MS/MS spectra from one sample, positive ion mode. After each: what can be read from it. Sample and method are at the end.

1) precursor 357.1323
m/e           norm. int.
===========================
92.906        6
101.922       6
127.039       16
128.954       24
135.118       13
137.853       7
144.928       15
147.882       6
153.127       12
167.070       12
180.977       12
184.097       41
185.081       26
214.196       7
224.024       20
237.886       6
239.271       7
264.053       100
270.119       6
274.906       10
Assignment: [M+NH4]+ of C12H21NO8S; probably topiramate, CC1(C)OC2COC3(COS(N)(=O)=O)OC(C)(C)OC3C2O1 or a near isomer. Likely class: Dioxolopyrans. Eluted at 195 s.
Peak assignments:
  127.039: C6H7O3+
  153.127: C10H17O+
  167.070: C9H11O3+
  184.097: C9H14NO3+
  185.081: C9H13O4+
  224.024: C9H8N2O3S+•
  264.053: C9H14NO6S+ (C3H11NO2 lost)
  270.119: C9H20NO8+ (C3H5NS lost)
Ranked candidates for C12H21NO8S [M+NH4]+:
  topiramate, CC1(C)OC2COC3(COS(N)(=O)=O)OC(C)(C)OC3C2O1, p=0.85
  none of these, p=0.15

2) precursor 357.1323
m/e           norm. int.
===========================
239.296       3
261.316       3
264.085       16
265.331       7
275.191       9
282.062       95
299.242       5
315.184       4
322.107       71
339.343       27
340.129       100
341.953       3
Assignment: Ion formula C12H25N2O8S+; adduct and structure open. A better scan would help confirm this. Eluted at 187 s.

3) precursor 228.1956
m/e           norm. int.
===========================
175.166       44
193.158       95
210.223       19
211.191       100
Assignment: Tentative composition C13H26NO2+. Eluted at 197 s.

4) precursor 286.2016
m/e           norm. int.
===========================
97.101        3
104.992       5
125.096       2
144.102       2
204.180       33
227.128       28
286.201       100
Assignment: Neutral losses: C3H9N to 227.128. Low-mass fragments fit 144.102 C7H14NO2+, 125.096 C8H13O+, 97.101 C7H13+. No confident formula. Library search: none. Eluted at 169 s.

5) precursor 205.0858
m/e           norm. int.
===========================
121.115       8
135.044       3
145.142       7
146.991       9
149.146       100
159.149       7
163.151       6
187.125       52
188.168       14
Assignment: Tentative composition C12H13O3+. A better scan would help confirm this. Much of the strong signal is not assigned to this ion. Eluted at 195 s.

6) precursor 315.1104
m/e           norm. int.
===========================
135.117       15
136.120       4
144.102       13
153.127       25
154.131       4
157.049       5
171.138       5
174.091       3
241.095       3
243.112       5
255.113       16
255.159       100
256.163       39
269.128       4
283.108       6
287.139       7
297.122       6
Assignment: Low-mass fragments fit 153.127 C10H17O+, 144.102 C7H14NO2+, 135.117 C10H15+. No confident formula. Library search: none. Eluted at 181 s.

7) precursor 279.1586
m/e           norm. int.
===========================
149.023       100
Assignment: C16H23O4+; most likely C16H22O4 as [M+H]+. No structure assigned. Eluted at 143 s.
Peak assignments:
  149.023: C8H5O3+
Ranked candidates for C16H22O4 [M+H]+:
  Dibutyl phthalate, CCCCOC(=O)c1ccccc1C(=O)OCCCC, p=0.29
  Diisobutyl phthalate, CC(C)COC(=O)c1ccccc1C(=O)OCC(C)C, p=0.08
  Octyl hydrogen phthalate, CCCCCCCCOC(=O)c1ccccc1C(=O)O, p=0.06
  none of these, p=0.57

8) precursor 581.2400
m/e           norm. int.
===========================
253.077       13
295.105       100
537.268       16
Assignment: Tentative composition C33H33N4O6+. Likely class: Tetrapyrroles and derivatives. A better scan would help confirm this. Eluted at 146 s.
Peak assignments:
  295.105: C14H17NO6+•

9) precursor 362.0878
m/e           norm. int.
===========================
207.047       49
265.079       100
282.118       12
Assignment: [M+Na]+ of C12H21NO8S; probably topiramate, CC1(C)OC2COC3(COS(N)(=O)=O)OC(C)(C)OC3C2O1 or a near isomer. Likely class: Dioxolopyrans. A better scan would help confirm this. Eluted at 173 s.
Peak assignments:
  282.118: C10H20NO8+ (C2HNaS lost)
Ranked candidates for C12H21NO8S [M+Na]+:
  topiramate, CC1(C)OC2COC3(COS(N)(=O)=O)OC(C)(C)OC3C2O1, p=0.87
  none of these, p=0.13

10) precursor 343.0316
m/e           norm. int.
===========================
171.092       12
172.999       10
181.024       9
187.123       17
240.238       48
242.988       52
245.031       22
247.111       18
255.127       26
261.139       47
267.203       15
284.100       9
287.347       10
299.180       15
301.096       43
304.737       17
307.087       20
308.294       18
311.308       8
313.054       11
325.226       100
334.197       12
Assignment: No confident formula. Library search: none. Eluted at 153 s.

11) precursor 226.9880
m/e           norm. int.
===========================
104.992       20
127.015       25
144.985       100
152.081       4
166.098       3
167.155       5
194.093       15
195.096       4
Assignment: Probably not a sample metabolite as such: salt cluster ion, C4H7O5Na4+. Eluted at 160 s.

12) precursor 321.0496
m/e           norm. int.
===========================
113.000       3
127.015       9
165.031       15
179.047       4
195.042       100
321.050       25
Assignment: Candidate ion formulas, none certain: C8H19O9P2+ (100% of fragment height). Top candidate: [M+H]+ of C8H18O9P2. Under C8H19O9P2+: main product ions: 195.042 C6H12O5P+, 165.031 C5H10O4P+, 127.015 C2H8O4P+. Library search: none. Eluted at 152 s.

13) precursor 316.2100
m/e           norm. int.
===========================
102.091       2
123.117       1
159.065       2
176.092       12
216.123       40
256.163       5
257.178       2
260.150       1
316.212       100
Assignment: [M+H]+ of C16H29NO5; best candidate, uncertain: COC(=O)CCC(=O)OCCN1C(C)(C)CC(O)CC1(C)C. Eluted at 190 s.
Peak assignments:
  102.091: C5H12NO+
  159.065: C7H11O4+
  176.092: C7H14NO4+
  216.123: C10H18NO4+
  316.212: precursor
Ranked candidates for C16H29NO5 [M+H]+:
  COC(=O)CCC(=O)OCCN1C(C)(C)CC(O)CC1(C)C, p=0.63
  C=C(CC(=O)OC)OOCCN1C(C)(C)CC(O)CC1(C)C, p=0.06
  COC(=O)CCC(=O)OCCN1C(C)(C)CCC(O)C1(C)C, p=0.03
  none of these, p=0.28

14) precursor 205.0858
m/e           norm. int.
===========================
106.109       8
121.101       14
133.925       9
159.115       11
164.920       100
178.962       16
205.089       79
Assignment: Likely inorganic or metal-containing ion. Eluted at 206 s.

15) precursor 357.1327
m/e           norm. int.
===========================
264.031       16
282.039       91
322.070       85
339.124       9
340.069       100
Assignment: Ion formula C12H25N2O8S+; adduct and structure open. A better scan would help confirm this. Much of the strong signal is not assigned to this ion. Eluted at 173 s.

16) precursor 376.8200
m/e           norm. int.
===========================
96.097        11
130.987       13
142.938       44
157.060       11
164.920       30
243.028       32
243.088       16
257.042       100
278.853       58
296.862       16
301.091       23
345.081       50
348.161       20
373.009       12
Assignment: Likely inorganic or metal-containing ion. A better scan would help confirm this. Eluted at 139 s.

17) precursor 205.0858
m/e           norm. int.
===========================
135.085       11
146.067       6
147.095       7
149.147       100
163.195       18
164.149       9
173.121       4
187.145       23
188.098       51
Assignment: Tentative composition C12H13O3+. A better scan would help confirm this. Much of the strong signal is not assigned to this ion. Eluted at 136 s.

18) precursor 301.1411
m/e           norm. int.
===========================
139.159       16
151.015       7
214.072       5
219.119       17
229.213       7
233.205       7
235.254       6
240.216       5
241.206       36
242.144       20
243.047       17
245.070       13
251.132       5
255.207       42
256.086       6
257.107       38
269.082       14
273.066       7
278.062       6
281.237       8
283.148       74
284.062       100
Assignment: Tentative composition C16H22NaO4+. A better scan would help confirm this. Much of the strong signal is not assigned to this ion. Eluted at 168 s.

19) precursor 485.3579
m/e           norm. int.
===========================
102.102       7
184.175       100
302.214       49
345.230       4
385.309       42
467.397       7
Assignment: Tentative composition C26H49N2O6+. A better scan would help confirm this. Much of the strong signal is not assigned to this ion. Eluted at 206 s.

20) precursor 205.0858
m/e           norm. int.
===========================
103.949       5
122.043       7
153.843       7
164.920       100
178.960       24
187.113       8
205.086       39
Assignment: Likely inorganic or metal-containing ion. A better scan would help confirm this. Eluted at 122 s.

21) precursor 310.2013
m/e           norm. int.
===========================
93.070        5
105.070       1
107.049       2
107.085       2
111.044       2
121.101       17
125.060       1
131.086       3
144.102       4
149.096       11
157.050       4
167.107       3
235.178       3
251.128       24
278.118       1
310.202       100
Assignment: Tentative composition C17H28NO4+. Likely class: Fatty Acyls. Eluted at 168 s.
Peak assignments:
  93.070: C7H9+
  105.070: C8H9+
  107.049: C7H7O+
  107.085: C8H11+
  111.044: C6H7O2+
  121.101: C9H13+
  131.086: C10H11+
  144.102: C7H14NO2+
  149.096: C10H13O+
  157.050: C7H9O4+
  167.107: C10H15O2+
  251.128: C14H19O4+ (C3H9N lost)
  310.202: precursor

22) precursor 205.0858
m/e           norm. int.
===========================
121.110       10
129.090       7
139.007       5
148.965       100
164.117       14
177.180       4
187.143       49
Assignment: Tentative composition C12H13O3+. A better scan would help confirm this. Much of the strong signal is not assigned to this ion. Eluted at 207 s.

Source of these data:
Source: Homo sapiens
Mass spectrometer: LTQ Velos ETD
Preparation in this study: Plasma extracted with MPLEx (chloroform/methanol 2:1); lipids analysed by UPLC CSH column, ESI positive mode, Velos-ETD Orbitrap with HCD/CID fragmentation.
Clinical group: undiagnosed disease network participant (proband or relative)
Method: LC-MS/MS lipidomics, positive mode
Material: blood plasma
Title: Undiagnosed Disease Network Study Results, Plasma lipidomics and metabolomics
